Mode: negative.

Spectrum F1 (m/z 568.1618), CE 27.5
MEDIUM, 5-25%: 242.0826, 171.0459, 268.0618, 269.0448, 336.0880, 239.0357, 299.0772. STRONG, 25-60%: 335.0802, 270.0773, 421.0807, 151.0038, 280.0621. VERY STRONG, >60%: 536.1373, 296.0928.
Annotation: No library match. Formula candidates: C32H26NO9- 0.81. The first would be C32H27NO9 as [M-H]-. If C32H26NO9-: fragment formulas: 536.1373 C31H22NO8-, 336.0880 C19H14NO5-, 299.0772 C13H15O8-, 296.0928 C17H14NO4-, 280.0621 C16H10NO4-, 270.0773 C15H12NO4-, 268.0618 C15H10NO4-, 242.0826 C14H12NO3-, 171.0459 C11H7O2-. Losses from the precursor: CH4O to 536.1373.

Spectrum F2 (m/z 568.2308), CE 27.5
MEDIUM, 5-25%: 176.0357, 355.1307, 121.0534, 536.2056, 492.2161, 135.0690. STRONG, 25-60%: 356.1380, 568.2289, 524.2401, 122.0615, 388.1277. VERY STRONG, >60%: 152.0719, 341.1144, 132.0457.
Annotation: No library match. Formula candidates: C29H34N3O9- 0.11. Losses from the precursor: CH4O to 536.2056. By mass alone: 152.0719 C8H10NO2-, 122.0615 C7H8NO-.

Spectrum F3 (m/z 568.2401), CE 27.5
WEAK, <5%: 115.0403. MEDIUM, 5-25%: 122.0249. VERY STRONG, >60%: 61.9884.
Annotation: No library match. Formula candidates: C27H38NO12- 0.86. If C27H38NO12-: main product ions: 122.0249 C6H4NO2-, 115.0403 C5H7O3-.

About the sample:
Organism listed for the study: Scutellaria barbata
MS platform: Q Exactive
Study: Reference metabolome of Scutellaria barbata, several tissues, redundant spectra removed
